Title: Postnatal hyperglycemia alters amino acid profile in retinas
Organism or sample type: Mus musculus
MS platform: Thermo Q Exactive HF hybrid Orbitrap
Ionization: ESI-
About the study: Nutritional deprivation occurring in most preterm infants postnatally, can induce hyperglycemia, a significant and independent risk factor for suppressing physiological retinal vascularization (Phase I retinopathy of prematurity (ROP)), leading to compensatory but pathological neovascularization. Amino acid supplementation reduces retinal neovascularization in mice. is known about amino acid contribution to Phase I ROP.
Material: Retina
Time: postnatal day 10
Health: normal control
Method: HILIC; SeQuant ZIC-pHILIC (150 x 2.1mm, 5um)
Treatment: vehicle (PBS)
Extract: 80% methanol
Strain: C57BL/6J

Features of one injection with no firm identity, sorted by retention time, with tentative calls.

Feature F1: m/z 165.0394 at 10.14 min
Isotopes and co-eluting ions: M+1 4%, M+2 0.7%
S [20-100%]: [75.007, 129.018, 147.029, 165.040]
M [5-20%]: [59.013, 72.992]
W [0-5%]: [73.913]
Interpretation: Losses from the precursor: H2O to 147.029, 2 H2O to 129.018. No confident formula. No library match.

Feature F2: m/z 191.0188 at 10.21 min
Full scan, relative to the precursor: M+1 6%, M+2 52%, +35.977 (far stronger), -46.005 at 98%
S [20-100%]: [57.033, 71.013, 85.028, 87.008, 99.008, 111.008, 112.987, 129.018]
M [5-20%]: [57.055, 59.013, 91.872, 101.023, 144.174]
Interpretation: The ion is C6H7O7-.

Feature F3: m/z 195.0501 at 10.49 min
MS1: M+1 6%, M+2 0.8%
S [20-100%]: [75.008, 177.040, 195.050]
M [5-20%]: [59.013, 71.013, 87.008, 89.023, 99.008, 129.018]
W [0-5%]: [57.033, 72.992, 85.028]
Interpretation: Best ion formula, uncertain: C6H11O7-. The call may need more than this one scan.

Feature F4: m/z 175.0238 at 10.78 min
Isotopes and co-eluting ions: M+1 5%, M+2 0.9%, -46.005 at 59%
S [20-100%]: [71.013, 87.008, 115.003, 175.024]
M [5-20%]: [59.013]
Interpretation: Best ion formula, uncertain: C6H7O6-. The call may need more than this one scan.

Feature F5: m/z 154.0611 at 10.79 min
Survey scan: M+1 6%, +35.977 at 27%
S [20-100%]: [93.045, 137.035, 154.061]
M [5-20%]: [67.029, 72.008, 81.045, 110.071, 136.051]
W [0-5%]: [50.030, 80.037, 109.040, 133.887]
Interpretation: Losses from the precursor: NH3 to 137.035, H2O to 136.051, CO2 to 110.071. No confident formula. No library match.

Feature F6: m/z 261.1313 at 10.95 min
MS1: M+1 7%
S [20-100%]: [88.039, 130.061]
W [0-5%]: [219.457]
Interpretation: The ion is C8H17N6O4-. A better scan would help confirm this.

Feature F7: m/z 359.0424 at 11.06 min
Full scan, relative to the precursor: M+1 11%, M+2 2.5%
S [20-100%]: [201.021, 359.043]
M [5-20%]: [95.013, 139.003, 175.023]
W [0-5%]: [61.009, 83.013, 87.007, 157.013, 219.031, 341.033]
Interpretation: No confident formula. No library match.

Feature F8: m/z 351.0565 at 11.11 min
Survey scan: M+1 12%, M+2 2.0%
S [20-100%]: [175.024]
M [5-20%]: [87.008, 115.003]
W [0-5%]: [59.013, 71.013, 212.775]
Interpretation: The ion is C12H15O12-.

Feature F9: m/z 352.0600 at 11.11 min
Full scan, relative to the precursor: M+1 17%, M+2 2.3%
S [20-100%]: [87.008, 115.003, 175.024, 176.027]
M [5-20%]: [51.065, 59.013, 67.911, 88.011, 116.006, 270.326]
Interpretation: The ion is C12H15O12-. The selected precursor is its M+1 isotope peak.

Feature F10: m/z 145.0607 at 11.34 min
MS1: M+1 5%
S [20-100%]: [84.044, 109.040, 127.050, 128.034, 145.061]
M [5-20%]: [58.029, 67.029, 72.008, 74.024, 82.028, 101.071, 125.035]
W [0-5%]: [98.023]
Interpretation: Losses from the precursor: NH3 to 128.034, H2O to 127.050, 2 H2O to 109.040, CO2 to 101.071. No confident formula. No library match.

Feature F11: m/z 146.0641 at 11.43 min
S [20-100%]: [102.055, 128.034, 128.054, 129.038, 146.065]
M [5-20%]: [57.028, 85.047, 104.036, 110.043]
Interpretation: Losses from the precursor: H2O to 128.054. No confident formula. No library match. The spectrum may be mixed.

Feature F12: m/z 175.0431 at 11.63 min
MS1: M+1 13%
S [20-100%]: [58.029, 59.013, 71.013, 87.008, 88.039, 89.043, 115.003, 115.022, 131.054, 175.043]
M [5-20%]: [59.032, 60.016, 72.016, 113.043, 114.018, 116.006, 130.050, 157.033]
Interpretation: Losses from the precursor: H2O to 157.033, CO2 to 131.054, C2H4O2 to 115.022, C3H2O3 to 89.043. No confident formula. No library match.

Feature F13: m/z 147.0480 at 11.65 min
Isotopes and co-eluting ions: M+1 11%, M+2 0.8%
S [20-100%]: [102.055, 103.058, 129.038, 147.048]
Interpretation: Losses from the precursor: H2O to 129.038, CO2 to 103.058. No confident formula. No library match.

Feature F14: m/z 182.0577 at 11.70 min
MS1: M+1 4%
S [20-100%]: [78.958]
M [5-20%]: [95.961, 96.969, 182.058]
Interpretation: Reads as inorganic or metal-containing ion.

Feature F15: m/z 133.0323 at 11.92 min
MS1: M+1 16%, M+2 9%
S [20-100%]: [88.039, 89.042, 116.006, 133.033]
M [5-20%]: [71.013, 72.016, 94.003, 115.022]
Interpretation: Losses from the precursor: NH3 to 116.006, CO2 to 89.042. No confident formula. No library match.

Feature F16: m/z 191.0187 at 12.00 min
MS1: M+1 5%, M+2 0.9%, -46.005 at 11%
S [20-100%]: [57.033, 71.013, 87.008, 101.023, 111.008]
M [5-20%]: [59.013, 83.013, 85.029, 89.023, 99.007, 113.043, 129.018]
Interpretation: The ion is C6H7O7-.

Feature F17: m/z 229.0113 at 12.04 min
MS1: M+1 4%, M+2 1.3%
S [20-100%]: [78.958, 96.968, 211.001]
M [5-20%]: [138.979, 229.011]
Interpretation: The ion is C5H10O8P-. A better scan would help confirm this.

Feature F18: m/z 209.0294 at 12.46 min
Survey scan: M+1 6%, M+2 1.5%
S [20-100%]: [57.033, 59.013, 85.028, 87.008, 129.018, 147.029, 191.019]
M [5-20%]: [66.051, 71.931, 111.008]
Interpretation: The ion is C6H9O8-.

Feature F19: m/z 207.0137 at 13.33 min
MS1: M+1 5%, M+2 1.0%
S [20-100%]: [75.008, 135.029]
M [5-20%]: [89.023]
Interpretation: The ion is C6H7O8-. A better scan would help confirm this.
